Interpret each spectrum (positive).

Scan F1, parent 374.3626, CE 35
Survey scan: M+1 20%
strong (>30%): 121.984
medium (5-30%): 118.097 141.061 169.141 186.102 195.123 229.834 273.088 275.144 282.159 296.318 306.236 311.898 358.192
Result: Tentative composition C22H48NO3+. A better scan would help confirm this. Much of the strong signal is not assigned to this ion. tR 79.8 min.

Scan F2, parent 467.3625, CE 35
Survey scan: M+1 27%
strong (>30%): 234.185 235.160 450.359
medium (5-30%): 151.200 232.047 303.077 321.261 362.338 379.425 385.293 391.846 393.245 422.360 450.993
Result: Possibly a dimer of the ion at 234.185. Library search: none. Ranked ion formulas (unconfirmed): C22H51N4O4S+ (46% of fragment height). tR 79.9 min.

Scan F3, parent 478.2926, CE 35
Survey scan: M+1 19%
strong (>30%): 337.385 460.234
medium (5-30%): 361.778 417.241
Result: Tentative composition C23H45NO7P+. A better scan would help confirm this. Much of the strong signal is not assigned to this ion. tR 79.9 min.

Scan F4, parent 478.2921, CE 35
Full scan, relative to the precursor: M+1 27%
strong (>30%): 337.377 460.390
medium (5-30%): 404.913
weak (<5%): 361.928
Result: Tentative composition C23H45NO7P+. A better scan would help confirm this. Much of the strong signal is not assigned to this ion. tR 80.0 min.

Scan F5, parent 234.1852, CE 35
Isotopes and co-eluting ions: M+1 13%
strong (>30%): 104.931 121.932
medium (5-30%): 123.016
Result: Tentative composition C15H24NO+. Much of the strong signal is not assigned to this ion. tR 80.1 min.

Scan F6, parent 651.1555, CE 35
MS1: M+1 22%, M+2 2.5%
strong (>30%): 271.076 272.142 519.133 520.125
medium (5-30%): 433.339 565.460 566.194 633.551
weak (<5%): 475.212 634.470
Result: The ion is C29H31O17+. A better scan would help confirm this. Confidence 0.98. tR 80.1 min.
Fragment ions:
- 271.076 C19H11O2+
- 519.133 C21H27O15+

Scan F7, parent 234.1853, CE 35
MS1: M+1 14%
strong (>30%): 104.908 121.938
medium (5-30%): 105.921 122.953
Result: Tentative composition C15H24NO+. Much of the strong signal is not assigned to this ion. tR 80.1 min.

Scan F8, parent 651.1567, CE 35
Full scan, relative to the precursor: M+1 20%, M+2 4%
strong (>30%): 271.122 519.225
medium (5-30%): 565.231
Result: The ion is C29H31O17+. A better scan would help confirm this. Much of the strong signal is not assigned to this ion. tR 80.3 min.

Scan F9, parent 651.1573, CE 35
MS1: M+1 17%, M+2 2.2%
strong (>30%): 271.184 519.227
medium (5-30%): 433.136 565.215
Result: The ion is C29H31O17+. A better scan would help confirm this. Much of the strong signal is not assigned to this ion. tR 80.3 min.

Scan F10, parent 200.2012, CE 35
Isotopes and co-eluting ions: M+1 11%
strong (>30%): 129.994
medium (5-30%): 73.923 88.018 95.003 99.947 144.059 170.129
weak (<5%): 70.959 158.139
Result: Tentative composition C12H26NO+. A better scan would help confirm this. Much of the strong signal is not assigned to this ion. tR 80.5 min.

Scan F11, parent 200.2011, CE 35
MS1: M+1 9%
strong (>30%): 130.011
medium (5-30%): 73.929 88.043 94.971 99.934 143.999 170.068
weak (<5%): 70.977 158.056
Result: Tentative composition C12H26NO+. A better scan would help confirm this. Much of the strong signal is not assigned to this ion. tR 80.6 min.

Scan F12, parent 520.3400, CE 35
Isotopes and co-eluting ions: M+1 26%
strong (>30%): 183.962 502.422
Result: Tentative composition C26H51NO7P+. tR 80.7 min.

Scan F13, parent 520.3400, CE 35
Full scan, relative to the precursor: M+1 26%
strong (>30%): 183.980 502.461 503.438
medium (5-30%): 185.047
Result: Tentative composition C26H51NO7P+. Confidence 0.67. tR 80.8 min.
Fragment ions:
- 185.047 C11H7NO2+•

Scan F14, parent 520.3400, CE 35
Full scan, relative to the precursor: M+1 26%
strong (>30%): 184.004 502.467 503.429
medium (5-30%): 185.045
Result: Tentative composition C26H51NO7P+. A better scan would help confirm this. tR 80.8 min.

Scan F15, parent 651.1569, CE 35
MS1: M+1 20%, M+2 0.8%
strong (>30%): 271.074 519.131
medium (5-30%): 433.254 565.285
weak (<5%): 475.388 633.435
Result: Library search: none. Ranked ion formulas (unconfirmed): C21H37N2O17P2+ (65% of fragment height). tR 80.8 min.

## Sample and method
Listed for the study as a whole: Petroselinum crispum, blank sample
Instrument: LTQ-FT (Thermo Fisher Scientific)
Sample: tissue: shoot; organism: Petroselinum crispum; cultivar: Paramount; treatment: cultivation shelf grown
Dataset: LC-MS analysis of parsley
